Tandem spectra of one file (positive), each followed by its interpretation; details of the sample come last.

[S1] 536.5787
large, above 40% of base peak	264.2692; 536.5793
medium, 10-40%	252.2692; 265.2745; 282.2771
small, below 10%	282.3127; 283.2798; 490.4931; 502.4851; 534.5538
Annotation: Ion formula probably C36H74NO+. A better scan would help confirm this. Estimated probability 0.78. RT 571 s.
Structure candidates for C36H73NO [M+H]+, most likely first: 15% N-octadecyloctadecanamide, CCCCCCCCCCCCCCCCCCNC(=O)CCCCCCCCCCCCCCCCC | 4% 16-methyl-N-(16-methylheptadecyl)heptadecanamide, CC(C)CCCCCCCCCCCCCCCNC(=O)CCCCCCCCCCCCCCC(C)C | 81% none of these
Annotated peaks: m/z 252.2692 C17H34N+ | m/z 264.2692 C18H34N+ | m/z 282.2771 C18H36NO+ | m/z 536.5793 C36H74NO+ (precursor)

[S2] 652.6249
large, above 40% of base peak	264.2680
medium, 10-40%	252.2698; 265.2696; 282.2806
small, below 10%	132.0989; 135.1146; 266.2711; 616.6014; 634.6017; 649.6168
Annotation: Likely formula C41H81NO4 ([M+H]+, ion C41H82NO4+). Estimated probability 0.84. RT 764 s.
Annotated peaks: m/z 252.2698 C17H34N+ | m/z 264.2680 C18H34N+ | m/z 282.2806 C18H36NO+ | m/z 616.6014 C41H78NO2+

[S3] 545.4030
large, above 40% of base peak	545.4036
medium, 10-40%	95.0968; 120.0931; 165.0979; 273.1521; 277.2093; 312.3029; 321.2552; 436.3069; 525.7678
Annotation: Ion formula probably C28H58NaO8+. Another ion of the same compound would help confirm this. RT 504 s.

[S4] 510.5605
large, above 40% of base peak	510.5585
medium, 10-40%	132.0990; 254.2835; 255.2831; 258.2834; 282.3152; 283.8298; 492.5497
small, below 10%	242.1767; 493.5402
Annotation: Ion formula probably C34H72NO+. RT 531 s.

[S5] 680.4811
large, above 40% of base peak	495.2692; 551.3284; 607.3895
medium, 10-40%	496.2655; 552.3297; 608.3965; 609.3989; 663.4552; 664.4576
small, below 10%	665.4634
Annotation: [M+NH4]+ of C42H63O4P, probably Tris(2,4-di-tert-butylphenyl)phosphate, CC(C)(C)c1ccc(OP(=O)(Oc2ccc(C(C)(C)C)cc2C(C)(C)C)Oc2ccc(C(C)(C)C)cc2C(C)(C)C)c(C(C)(C)C)c1. Estimated probability 0.80. RT 677 s.
Structure candidates for C42H63O4P [M+NH4]+, most likely first: 80% Tris(2,4-di-tert-butylphenyl)phosphate, CC(C)(C)c1ccc(OP(=O)(Oc2ccc(C(C)(C)C)cc2C(C)(C)C)Oc2ccc(C(C)(C)C)cc2C(C)(C)C)c(C(C)(C)C)c1 | 20% none of these
Annotated peaks: m/z 551.3284 C34H48O4P+ | m/z 607.3895 C38H56O4P+ | m/z 608.3965 C38H57O4P+• | m/z 663.4552 C42H64O4P+ | m/z 664.4576 C42H65O4P+•

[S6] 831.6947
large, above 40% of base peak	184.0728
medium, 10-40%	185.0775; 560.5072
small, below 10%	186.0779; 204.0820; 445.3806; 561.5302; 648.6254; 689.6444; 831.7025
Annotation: Probably SM 42:1;O3, C47H95N2O7P, as [M+H]+. Estimated probability 0.75. RT 457 s.
Annotated peaks: m/z 648.6254 C42H82NO3+ | m/z 831.7025 C47H96N2O7P+ (precursor)

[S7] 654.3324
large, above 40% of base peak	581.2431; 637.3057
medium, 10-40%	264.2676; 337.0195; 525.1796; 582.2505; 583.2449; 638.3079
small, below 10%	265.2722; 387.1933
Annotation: Ion formula probably C33H54NO8P2+. The call may need more than this one scan. Estimated probability 0.67. RT 519 s.
Annotated peaks: m/z 264.2676 C18H34N+ | m/z 525.1796 C25H35O8P2+ | m/z 581.2431 C29H43O8P2+ | m/z 582.2505 C29H44O8P2+• | m/z 583.2449 C28H43NO8P2+• | m/z 637.3057 C33H51O8P2+

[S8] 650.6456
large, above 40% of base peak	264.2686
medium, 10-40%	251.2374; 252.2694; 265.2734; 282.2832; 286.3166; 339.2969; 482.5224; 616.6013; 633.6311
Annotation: Likely formula C42H83NO3 ([M+H]+, ion C42H84NO3+). Some main peaks are unassigned, so the spectrum may be mixed. RT 758 s.

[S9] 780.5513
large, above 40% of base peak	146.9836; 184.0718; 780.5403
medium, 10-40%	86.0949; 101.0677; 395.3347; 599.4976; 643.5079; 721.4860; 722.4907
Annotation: Probably PC 36:4;O, C44H80NO9P, as [M+H-H2O]+. Estimated probability 0.90. RT 699 s.
Annotated peaks: m/z 146.9836 C4H4O4P+ | m/z 722.4907 C41H71O8P+•

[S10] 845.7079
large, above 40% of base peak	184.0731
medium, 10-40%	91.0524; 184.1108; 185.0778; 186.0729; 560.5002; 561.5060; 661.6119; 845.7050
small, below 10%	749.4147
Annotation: Likely formula C48H94NO7P ([M+NH4]+, ion C48H98N2O7P+). Estimated probability 0.75. RT 481 s.
Annotated peaks: m/z 184.1108 C13H14N+ | m/z 845.7050 C48H98N2O7P+ (precursor)

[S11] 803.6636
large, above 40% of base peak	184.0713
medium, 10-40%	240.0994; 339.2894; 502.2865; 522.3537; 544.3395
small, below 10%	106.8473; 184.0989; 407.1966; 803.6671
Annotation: Ion formula probably C45H92N2O7P+. RT 411 s.

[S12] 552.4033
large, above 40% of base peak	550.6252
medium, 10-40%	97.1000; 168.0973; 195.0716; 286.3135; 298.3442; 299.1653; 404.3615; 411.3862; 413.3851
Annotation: Composition C28H59NO7P+; not identified further. A better scan would help confirm this. RT 558 s.

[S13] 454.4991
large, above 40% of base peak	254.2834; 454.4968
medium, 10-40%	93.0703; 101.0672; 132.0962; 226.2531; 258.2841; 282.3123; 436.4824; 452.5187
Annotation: Ion formula probably C30H64NO+. RT 692 s.

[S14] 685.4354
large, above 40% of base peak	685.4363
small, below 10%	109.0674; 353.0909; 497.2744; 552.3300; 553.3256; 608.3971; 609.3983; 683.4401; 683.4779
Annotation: Ion formula probably C42H63NaO4P+. Another ion of the same compound would help confirm this. RT 671 s.

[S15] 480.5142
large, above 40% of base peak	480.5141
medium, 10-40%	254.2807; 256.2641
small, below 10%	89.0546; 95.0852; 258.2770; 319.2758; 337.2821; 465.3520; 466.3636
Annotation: Ion formula probably C32H66NO+. RT 508 s.

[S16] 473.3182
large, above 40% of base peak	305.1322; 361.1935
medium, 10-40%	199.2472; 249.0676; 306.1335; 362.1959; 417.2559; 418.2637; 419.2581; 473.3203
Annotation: Composition C29H46O3P+; not identified further. A better scan would help confirm this. RT 596 s.

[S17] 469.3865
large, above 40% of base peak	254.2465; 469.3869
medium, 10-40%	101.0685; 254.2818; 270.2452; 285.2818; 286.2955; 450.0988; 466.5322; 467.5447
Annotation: No annotation. RT 619 s.

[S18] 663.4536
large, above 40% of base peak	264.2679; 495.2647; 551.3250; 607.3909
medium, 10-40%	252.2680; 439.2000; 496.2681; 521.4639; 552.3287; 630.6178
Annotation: Composition C42H64O4P+; not identified further. Some main peaks are unassigned, so the spectrum may be mixed. RT 671 s.

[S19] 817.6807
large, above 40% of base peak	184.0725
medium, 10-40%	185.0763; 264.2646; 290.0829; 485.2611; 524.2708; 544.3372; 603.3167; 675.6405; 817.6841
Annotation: Tentatively the lipid PC O-38:2 (C46H90NO7P, [M+NH4]+). RT 411 s.

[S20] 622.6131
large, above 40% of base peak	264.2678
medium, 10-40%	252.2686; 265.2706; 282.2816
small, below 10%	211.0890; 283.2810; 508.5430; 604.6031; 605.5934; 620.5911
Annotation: Likely formula C40H79NO3 ([M+H]+, ion C40H80NO3+). Estimated probability 0.96. RT 619 s.
Annotated peaks: m/z 252.2686 C17H34N+ | m/z 264.2678 C18H34N+ | m/z 604.6031 C40H78NO2+

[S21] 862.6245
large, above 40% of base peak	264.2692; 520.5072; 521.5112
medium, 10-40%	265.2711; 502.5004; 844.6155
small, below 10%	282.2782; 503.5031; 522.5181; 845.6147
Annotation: Tentatively the lipid Hex2Cer 34:1;O2 (C46H87NO13, [M+H]+). Estimated probability 0.60. RT 639 s.
Annotated peaks: m/z 264.2692 C18H34N+ | m/z 282.2782 C18H36NO+ | m/z 502.5004 C34H64NO+ | m/z 520.5072 C34H66NO2+ | m/z 844.6155 C46H86NO12+

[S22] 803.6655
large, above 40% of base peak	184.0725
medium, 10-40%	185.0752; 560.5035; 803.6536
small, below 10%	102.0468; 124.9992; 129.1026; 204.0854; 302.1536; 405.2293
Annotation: Ion formula probably C45H92N2O7P+. RT 422 s.
Annotated peaks: m/z 124.9992 C2H6O4P+ | m/z 129.1026 C6H13N2O+ | m/z 803.6536 C45H92N2O7P+ (precursor)

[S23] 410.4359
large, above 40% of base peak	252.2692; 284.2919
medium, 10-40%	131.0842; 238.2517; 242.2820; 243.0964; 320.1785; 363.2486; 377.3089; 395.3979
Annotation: Ion formula probably C27H56NO+. A better scan would help confirm this. RT 698 s.

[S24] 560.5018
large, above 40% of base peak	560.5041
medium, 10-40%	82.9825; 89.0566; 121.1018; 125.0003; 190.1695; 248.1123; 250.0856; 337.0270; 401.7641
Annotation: Composition C34H67NNaO3+; not identified further. Another ion of the same compound would help confirm this. RT 487 s.

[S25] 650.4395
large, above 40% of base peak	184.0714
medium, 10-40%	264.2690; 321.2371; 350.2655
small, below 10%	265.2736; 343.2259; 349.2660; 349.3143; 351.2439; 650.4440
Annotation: Ion formula probably C33H65NO9P+. RT 471 s.

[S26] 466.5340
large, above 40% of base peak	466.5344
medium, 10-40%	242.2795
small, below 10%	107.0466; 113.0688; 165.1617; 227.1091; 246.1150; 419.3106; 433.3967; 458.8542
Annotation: Ion formula probably C32H68N+. RT 759 s.

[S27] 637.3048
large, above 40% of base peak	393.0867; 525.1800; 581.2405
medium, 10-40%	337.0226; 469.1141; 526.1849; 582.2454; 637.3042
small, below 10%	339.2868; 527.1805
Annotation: Ion formula probably C33H51O8P2+. Estimated probability 0.58. RT 510 s.
Structure candidates for C33H50O8P2 [M+H]+, most likely first: 47% CC(C)(C)c1ccc(OP2(=O)OCC3(CO2)COP(=O)(Oc2ccc(C(C)(C)C)cc2C(C)(C)C)OC3)c(C(C)(C)C)c1 | 53% none of these
Annotated peaks: m/z 337.0226 C11H15O8P2+ | m/z 339.2868 C21H39O3+ | m/z 393.0867 C15H23O8P2+ | m/z 469.1141 C21H27O8P2+ | m/z 525.1800 C25H35O8P2+ | m/z 581.2405 C29H43O8P2+ | m/z 637.3042 C33H51O8P2+ (precursor)

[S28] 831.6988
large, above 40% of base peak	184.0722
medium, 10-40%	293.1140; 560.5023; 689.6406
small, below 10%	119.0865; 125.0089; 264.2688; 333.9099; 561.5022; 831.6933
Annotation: Ion formula probably C47H96N2O7P+. RT 436 s.
Annotated peaks: m/z 264.2688 C18H34N+ | m/z 561.5022 C33H70O4P+ | m/z 831.6933 C47H96N2O7P+ (precursor)

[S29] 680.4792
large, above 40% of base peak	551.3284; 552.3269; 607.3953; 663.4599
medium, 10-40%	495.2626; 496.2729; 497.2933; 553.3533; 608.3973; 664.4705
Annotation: Ion formula probably C42H67NO4P+. A better scan would help confirm this. RT 669 s.

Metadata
Organism listed for the study: Pseudomonas aeruginosa group
Instrument: maXis
Study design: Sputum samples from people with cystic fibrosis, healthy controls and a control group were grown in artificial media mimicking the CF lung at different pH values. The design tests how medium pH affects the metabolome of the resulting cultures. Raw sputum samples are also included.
Sample: setting: pH 5.5; health: cystic fibrosis; material: sputum culture in artificial CF medium
Study: WinCF pH Experiments
